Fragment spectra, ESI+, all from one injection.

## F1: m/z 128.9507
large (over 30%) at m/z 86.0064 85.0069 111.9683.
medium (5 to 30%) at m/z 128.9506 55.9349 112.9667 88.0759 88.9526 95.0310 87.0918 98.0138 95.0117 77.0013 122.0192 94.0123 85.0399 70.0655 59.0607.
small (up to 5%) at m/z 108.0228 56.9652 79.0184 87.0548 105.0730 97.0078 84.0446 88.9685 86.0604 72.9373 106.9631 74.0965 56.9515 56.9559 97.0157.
Ion formula probably C2H3Cl2O2+. This spectrum alone may not be enough to confirm it. Some main peaks are unassigned, so the spectrum may be mixed. Retention 6.8 min.

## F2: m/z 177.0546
large (over 30%) at m/z 149.0233 [C8H5O3+].
medium (5 to 30%) at m/z 119.0491 [C8H7O+].
small (up to 5%) at m/z 150.0268 153.9369 88.0218 135.0439 121.0282 128.9504 58.0656 91.0543 136.0861 134.0710 146.9611.
[M+H-H2O]+ of C10H10O4, probably Monoethyl phthalate, CCOC(=O)c1ccccc1C(=O)O. (p = 0.75). Retention 6.1 min.
Structure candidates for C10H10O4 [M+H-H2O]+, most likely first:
  Monoethyl phthalate, CCOC(=O)c1ccccc1C(=O)O, p=75%
  not listed, p=25%

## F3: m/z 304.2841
large (over 30%) at m/z 304.2841 [C17H38NO3+ precursor] 122.0811 [C4H12NO3+] 71.0858 [C5H11+] 57.0703 [C4H9+] 74.0602 [C3H8NO+].
medium (5 to 30%) at m/z 85.1013 [C6H13+] 56.0500 [C3H6N+] 58.0655 [C3H8N+] 84.9597 86.0601 [C4H8NO+] 258.8814 118.0863 [C5H12NO2+] 88.0757 [C4H10NO+] 90.9766.
small (up to 5%) at m/z 256.2644 68.0497 60.0447 285.0077 72.0142 128.8476 115.8778.
Tentatively N,N-bis(2-hydroxyethyl)tridecan-1-amine oxide, CCCCCCCCCCCCC[N+]([O-])(CCO)CCO or a related isomer (C17H37NO3, [M+H]+). (p = 0.50). Retention 5.9 min.
Structure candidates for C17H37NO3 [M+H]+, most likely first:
  N,N-bis(2-hydroxyethyl)tridecan-1-amine oxide, CCCCCCCCCCCCC[N+]([O-])(CCO)CCO, p=50%
  CCCCCCCCCCCC(C)[N+]([O-])(CCO)CCO (in silico), p=3%
  not listed, p=47%

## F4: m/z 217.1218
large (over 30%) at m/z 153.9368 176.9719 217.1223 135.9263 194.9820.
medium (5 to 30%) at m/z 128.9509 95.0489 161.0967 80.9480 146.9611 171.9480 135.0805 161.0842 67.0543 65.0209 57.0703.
Composition C14H17O2+; not identified further. This scan alone may not settle the call. Retention 6.5 min.

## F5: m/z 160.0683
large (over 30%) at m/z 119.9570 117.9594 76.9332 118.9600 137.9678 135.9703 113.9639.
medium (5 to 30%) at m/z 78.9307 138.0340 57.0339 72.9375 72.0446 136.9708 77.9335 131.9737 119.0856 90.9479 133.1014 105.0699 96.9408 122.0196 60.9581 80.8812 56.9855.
Unknown. Retention 6.3 min.

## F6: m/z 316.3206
large (over 30%) at m/z 316.3203 [C19H42NO2+ precursor] 106.0861.
medium (5 to 30%) at m/z 88.0756 57.0703 [C4H9+] 270.9059 116.0704 252.8955 276.1932.
small (up to 5%) at m/z 71.0856 [C5H11+] 84.9599 70.0651 251.8989 85.1008 [C6H13+] 224.8993 275.9132 61.9622.
Composition C19H42NO2+; not identified further. This scan alone may not settle the call. (p = 0.94). Retention 6.4 min.

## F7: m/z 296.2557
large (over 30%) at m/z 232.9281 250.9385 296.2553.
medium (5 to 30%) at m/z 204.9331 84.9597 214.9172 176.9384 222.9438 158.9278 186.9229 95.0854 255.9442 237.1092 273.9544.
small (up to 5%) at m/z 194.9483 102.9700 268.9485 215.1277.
Reads as inorganic or metal-containing ion. (p = 0.80). Retention 5.8 min.

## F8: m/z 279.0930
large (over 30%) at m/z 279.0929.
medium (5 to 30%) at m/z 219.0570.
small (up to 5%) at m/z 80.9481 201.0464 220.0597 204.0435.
Ion formula probably C18H16OP+. Retention 5.9 min.

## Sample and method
Source given for the study: food fermentation metagenome
MS platform: Q Exactive
Preparation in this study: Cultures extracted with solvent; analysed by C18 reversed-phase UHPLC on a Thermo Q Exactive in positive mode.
Method: C18 RP-UHPLC positive, Q Exactive
Dataset: cheese cultures - Jan 2018
